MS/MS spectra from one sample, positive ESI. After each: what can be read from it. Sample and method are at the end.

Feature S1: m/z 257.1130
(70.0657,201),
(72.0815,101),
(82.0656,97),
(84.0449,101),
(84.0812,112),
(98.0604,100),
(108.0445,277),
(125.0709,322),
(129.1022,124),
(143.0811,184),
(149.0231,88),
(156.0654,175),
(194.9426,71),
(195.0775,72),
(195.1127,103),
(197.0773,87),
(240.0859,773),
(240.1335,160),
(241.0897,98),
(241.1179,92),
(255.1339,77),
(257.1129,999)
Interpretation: Small ions: 108.0445 C6H6NO+, 98.0604 C5H8NO+, 84.0812 C5H10N+, 84.0449 C4H6NO+, 82.0656 C5H8N+, 72.0815 C4H10N+, 70.0657 C4H8N+. Possible markers: 70.0657 (proline immonium). tR 5.3 min.

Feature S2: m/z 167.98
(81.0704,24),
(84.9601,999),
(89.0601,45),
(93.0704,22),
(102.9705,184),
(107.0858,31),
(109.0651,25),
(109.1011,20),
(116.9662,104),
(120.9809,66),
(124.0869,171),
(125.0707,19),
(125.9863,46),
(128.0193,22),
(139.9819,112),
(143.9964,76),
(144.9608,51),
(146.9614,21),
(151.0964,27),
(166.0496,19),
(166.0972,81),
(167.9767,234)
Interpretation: No annotation. tR 5.3 min.

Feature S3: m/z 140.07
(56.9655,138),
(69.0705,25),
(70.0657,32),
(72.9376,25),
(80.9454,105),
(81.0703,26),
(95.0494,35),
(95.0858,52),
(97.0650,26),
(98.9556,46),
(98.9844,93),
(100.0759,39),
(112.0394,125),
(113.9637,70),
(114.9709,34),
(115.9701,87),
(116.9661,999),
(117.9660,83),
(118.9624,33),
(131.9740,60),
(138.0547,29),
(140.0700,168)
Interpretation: Small ions: 112.0394 C5H6NO2+. tR 5.3 min.

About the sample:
Species: Nostoc punctiforme
Mass spectrometer: Q Exactive
Preparation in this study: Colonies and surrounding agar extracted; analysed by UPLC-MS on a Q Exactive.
Run details: medium: BG110 agar (no nitrogen); extract: colony and surrounding agar; genotype: wild type; strain: ATCC 29133 (PCC 73102)
Data set: Nostoc punctiforme ATCC 29133
Accession: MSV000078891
